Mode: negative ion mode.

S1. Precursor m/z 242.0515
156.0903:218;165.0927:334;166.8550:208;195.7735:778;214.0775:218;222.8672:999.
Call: Reads as inorganic or metal-containing ion. RT 12.4 min. Energy setting: 35.

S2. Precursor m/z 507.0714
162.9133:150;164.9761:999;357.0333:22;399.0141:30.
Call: Reads as inorganic or metal-containing ion. The spectrum may be mixed. RT 12.6 min. Energy setting: 35.

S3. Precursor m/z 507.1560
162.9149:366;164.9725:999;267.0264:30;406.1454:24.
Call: [M-H]- of C23H24N8O4S; best candidate, uncertain: COc1ccc(-c2nc(N3CCOCC3)c3sc(CN(C)c4ncc(C(=O)NO)cn4)cc3n2)cn1. The spectrum may be mixed. RT 12.7 min. Energy setting: 35.

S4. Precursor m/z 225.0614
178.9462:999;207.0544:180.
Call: Ion formula probably C7H13O8-. Some main peaks are unassigned, so the spectrum may be mixed. RT 12.7 min. Energy setting: 35.

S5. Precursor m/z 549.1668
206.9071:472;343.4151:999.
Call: Ion formula probably C19H33O18-. A better scan would help confirm this. Some main peaks are unassigned, so the spectrum may be mixed. RT 13.0 min. Energy setting: 35.

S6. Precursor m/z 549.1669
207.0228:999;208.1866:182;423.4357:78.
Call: Ion formula probably C19H33O18-. A better scan would help confirm this. RT 13.2 min. Energy setting: 35.

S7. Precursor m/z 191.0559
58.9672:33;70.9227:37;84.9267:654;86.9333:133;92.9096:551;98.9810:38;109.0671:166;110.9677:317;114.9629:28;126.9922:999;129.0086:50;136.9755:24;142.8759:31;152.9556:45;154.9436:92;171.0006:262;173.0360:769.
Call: Ion formula probably C7H11O6-. Some main peaks are unassigned, so the spectrum may be mixed. RT 13.2 min. Energy setting: 35.

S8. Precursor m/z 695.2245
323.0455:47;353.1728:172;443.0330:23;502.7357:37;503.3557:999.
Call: Ion formula probably C25H43O22-. A better scan would help confirm this. Some main peaks are unassigned, so the spectrum may be mixed. RT 13.3 min. Energy setting: 35.

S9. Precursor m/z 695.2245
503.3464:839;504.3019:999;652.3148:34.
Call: Ion formula probably C25H43O22-. A better scan would help confirm this. Some main peaks are unassigned, so the spectrum may be mixed. RT 13.3 min. Energy setting: 35.

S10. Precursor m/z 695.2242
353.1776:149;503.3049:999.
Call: Ion formula probably C25H43O22-. A better scan would help confirm this. Some main peaks are unassigned, so the spectrum may be mixed. RT 13.4 min. Energy setting: 35.

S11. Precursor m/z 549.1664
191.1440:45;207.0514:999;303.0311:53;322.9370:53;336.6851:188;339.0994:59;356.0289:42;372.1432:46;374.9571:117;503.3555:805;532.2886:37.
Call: Ion formula probably C19H33O18-. Some main peaks are unassigned, so the spectrum may be mixed. RT 13.4 min. Energy setting: 35.

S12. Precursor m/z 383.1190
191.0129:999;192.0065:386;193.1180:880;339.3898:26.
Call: Ion formula probably C14H23O12-. This ion alone may not settle the call. RT 13.5 min. Energy setting: 35.

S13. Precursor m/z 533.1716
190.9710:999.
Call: Ion formula probably C19H33O17-. A better scan would help confirm this. Some main peaks are unassigned, so the spectrum may be mixed. RT 13.5 min. Energy setting: 35.

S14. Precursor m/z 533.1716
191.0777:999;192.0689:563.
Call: Ion formula probably C19H33O17-. A better scan would help confirm this. Some main peaks are unassigned, so the spectrum may be mixed. RT 13.6 min. Energy setting: 35.

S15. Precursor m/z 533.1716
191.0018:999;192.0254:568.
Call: Ion formula probably C19H33O17-. A better scan would help confirm this. Some main peaks are unassigned, so the spectrum may be mixed. RT 13.6 min. Energy setting: 35.

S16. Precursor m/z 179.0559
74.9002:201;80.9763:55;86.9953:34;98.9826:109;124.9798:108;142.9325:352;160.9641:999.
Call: Ion formula probably C6H11O6-. A better scan would help confirm this. Some main peaks are unassigned, so the spectrum may be mixed. The spectrum may be mixed. RT 13.6 min. Energy setting: 35.

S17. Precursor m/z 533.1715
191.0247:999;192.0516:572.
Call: Ion formula probably C19H33O17-. A better scan would help confirm this. Some main peaks are unassigned, so the spectrum may be mixed. RT 13.6 min. Energy setting: 35.

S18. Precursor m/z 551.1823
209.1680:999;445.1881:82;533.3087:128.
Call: Ion formula probably C19H35O18-. This ion alone may not settle the call. Some main peaks are unassigned, so the spectrum may be mixed. RT 13.7 min. Energy setting: 35.

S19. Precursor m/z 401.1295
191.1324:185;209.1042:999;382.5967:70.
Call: Ion formula probably C14H25O13-. This ion alone may not settle the call. RT 13.7 min. Energy setting: 35.

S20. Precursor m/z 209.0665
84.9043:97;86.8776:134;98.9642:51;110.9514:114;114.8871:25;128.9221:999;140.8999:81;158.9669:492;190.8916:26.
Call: The ion is C7H13O7-. A better scan would help confirm this. Some main peaks are unassigned, so the spectrum may be mixed. RT 13.8 min. Energy setting: 35.

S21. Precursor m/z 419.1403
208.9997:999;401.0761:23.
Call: Ion formula probably C14H27O14-. This ion alone may not settle the call. Some main peaks are unassigned, so the spectrum may be mixed. RT 13.8 min. Energy setting: 35.

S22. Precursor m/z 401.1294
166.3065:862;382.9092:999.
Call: Ion formula probably C14H25O13-. A better scan would help confirm this. Some main peaks are unassigned, so the spectrum may be mixed. RT 13.8 min. Energy setting: 35.

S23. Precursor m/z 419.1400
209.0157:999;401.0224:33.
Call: Ion formula probably C14H27O14-. This ion alone may not settle the call. RT 13.8 min. Energy setting: 35.

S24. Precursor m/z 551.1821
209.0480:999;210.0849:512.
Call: Ion formula probably C19H35O18-. This ion alone may not settle the call. Some main peaks are unassigned, so the spectrum may be mixed. RT 13.8 min. Energy setting: 35.

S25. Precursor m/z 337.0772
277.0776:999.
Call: The ion is C12H17O11-. A better scan would help confirm this. RT 13.9 min. Energy setting: 35.

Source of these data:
Listed for the study as a whole: Petroselinum crispum, blank sample
Instrument: LTQ-FT (Thermo Fisher Scientific)
This injection: tissue: shoot; cultivar: Paramount; organism: Petroselinum crispum; treatment: cultivation shelf grown
Title: LC-MS analysis of parsley
